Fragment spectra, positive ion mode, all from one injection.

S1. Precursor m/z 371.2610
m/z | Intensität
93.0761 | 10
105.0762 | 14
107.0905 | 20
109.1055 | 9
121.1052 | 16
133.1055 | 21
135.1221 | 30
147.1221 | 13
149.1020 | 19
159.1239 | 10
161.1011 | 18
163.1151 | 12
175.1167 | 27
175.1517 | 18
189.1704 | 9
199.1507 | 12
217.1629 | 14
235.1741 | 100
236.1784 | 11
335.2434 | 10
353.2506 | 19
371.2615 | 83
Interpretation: Composition C24H35O3+; not identified further. Much of the strong signal is not assigned to this ion. It comes off at 397 s.

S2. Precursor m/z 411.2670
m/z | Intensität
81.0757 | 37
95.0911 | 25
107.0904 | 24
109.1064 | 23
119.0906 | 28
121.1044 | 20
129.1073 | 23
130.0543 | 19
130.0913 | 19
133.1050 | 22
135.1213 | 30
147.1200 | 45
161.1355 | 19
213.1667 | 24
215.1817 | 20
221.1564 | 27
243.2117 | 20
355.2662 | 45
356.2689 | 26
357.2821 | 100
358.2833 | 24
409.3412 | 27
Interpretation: Formula: undetermined. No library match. It comes off at 372 s.

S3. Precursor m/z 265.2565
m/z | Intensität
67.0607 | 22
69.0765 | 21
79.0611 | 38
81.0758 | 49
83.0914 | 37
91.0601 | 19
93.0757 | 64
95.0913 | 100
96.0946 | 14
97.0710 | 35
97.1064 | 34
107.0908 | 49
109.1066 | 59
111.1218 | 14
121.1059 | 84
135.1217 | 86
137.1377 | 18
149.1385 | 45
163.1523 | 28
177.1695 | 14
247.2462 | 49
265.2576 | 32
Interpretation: Tentative composition C18H33O+. This spectrum alone may not be enough to confirm it. Much of the strong signal is not assigned to this ion. It comes off at 432 s.

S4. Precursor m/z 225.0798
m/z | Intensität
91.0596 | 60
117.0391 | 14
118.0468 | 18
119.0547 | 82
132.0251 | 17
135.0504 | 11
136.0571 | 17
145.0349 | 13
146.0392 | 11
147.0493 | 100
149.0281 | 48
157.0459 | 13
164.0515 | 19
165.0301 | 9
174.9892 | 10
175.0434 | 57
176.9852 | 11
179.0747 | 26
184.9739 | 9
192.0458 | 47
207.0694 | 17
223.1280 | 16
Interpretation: Precursor loses H2O to 207.0694, CH2O2 to 179.0747. Formula candidates: C8H17O5S+ (79% of fragment height). If right, neutral C8H16O5S, [M+H]+. Under C8H17O5S+: fragments: 207.0694 C8H15O4S+, 179.0747 C7H15O3S+, 175.0434 C7H11O3S+, 149.0281 C5H9O3S+, 147.0493 C6H11O2S+, 119.0547 C5H11OS+, 117.0391 C5H9OS+, 91.0596 C4H11S+. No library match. It comes off at 212 s.

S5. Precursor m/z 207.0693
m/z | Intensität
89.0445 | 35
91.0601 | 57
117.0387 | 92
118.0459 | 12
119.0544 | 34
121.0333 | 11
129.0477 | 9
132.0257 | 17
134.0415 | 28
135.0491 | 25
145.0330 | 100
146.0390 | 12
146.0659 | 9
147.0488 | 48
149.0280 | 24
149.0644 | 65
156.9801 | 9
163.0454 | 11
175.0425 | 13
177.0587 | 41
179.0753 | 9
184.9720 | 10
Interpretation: Precursor loses CH2O to 177.0587, CH4O to 175.0425, C2H4O2 to 147.0488. Formula candidates: C8H15O4S+ (72% of fragment height). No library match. It comes off at 266 s.

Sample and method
Organism: Mus musculus
MS platform: impact
Time: day 17 post-infection
Extract: 50% methanol
Latitude and longitude as deposited: 32.84 N, 117.26 W
Infection phase: post
Health: Chagas disease (infected)
Method: LC-MS C18 positive ESI, maXis Impact
Material: feces
Treatment: Trypanosoma cruzi infection (CL+Luc)
